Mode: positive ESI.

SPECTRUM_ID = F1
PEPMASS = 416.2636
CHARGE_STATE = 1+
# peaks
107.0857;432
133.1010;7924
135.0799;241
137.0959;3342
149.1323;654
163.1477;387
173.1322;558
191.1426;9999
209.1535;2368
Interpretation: Ion C21H38NO7+, likely [M+NH4]+ of C21H34O7; structure open. Eluted at 4.8 min.
Peak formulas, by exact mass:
- 107.0857 C8H11+
- 133.1010 C10H13+
- 137.0959 C9H13O+
- 149.1323 C11H17+
- 173.1322 C13H17+
- 191.1426 C13H19O+
- 209.1535 C13H21O2+

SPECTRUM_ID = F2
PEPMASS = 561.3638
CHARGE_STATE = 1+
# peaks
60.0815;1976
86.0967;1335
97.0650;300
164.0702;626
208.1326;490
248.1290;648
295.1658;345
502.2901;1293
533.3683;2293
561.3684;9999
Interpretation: Ion formula probably C30H49N4O6+. Eluted at 4.8 min.
Peak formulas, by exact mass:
- 60.0815 C3H10N+
- 86.0967 C5H12N+
- 97.0650 C6H9O+
- 164.0702 C9H10NO2+
- 208.1326 C12H18NO2+
- 248.1290 C14H18NO3+
- 295.1658 C15H23N2O4+
- 502.2901 C27H40N3O6+ (loss of C3H9N)
- 533.3683 C29H49N4O5+ (loss of CO)
- 561.3684 C30H49N4O6+ precursor

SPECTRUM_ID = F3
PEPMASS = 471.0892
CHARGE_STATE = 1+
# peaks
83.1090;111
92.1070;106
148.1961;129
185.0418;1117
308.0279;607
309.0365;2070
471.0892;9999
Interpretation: [M+Na]+ of C21H20O11; probably Kaempferol-3-O-glucoside, O=c1c(OC2OC(CO)C(O)C(O)C2O)c(-c2ccc(O)cc2)oc2cc(O)cc(O)c12 or a near isomer. Class: Flavonoids. Eluted at 4.8 min.
Peak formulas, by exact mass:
- 185.0418 C6H10NaO5+
- 308.0279 C15H9NaO6+•
- 309.0365 C15H10NaO6+ (loss of C6H10O5)
- 471.0892 C21H20NaO11+ precursor
Chance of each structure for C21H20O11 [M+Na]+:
- Kaempferol-3-O-glucoside, O=c1c(OC2OC(CO)C(O)C(O)C2O)c(-c2ccc(O)cc2)oc2cc(O)cc(O)c12, p=0.82
- kaempferol 3-O-glucofuranoside, O=c1c(OC2OC(C(O)CO)C(O)C2O)c(-c2ccc(O)cc2)oc2cc(O)cc(O)c12, p=0.04
- something else, p=0.14

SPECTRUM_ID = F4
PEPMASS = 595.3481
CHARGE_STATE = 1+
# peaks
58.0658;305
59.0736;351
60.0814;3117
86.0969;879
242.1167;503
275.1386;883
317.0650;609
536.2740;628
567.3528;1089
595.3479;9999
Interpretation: Ion formula probably C28H52NO12+. What was isolated is the M+1 isotope of that ion. Eluted at 4.8 min.

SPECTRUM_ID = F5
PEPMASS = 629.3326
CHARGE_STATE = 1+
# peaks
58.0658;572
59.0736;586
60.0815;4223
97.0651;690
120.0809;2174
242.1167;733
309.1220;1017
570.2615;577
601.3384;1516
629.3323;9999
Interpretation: Neutral losses: CO to 601.3384, C3H9N to 570.2615. Small ions: 120.0809 C8H10N+, 97.0651 C6H9O+, 60.0815 C3H10N+, 58.0658 C3H8N+. Formula: undetermined. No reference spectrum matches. Eluted at 4.8 min.

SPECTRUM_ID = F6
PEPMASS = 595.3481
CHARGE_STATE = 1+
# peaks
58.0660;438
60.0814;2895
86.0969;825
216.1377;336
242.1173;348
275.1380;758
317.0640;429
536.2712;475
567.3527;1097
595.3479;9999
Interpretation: Neutral losses: CO to 567.3527. Small ions: 86.0969 C5H12N+, 60.0814 C3H10N+, 58.0660 C3H8N+. Formula: undetermined. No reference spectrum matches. Eluted at 4.8 min.

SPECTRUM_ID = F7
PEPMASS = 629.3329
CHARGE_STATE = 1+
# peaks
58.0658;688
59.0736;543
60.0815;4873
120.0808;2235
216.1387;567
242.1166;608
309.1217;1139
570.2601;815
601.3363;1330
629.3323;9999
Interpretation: Neutral losses: CO to 601.3363, C3H9N to 570.2601. Small ions: 120.0808 C8H10N+, 60.0815 C3H10N+, 58.0658 C3H8N+. Formula: undetermined. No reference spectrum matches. Eluted at 4.8 min.

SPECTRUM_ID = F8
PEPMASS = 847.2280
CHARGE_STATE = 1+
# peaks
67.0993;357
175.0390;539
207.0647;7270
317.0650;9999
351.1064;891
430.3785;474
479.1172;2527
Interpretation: Ion C39H43O21+, likely [M+H]+ of C39H42O21; structure open. Class: Flavonoids. Eluted at 4.8 min.
Peak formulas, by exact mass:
- 175.0390 C10H7O3+
- 207.0647 C11H11O4+
- 317.0650 C16H13O7+
- 351.1064 C17H19O8+
- 479.1172 C22H23O12+

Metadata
Sample origin: Notocactus
Instrument: Orbitrap Fusion
Study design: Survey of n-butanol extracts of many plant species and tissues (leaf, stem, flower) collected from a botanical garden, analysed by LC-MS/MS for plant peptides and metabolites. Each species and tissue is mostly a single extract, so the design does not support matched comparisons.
Material: stem
Setting: botanical garden, adult live plants
Data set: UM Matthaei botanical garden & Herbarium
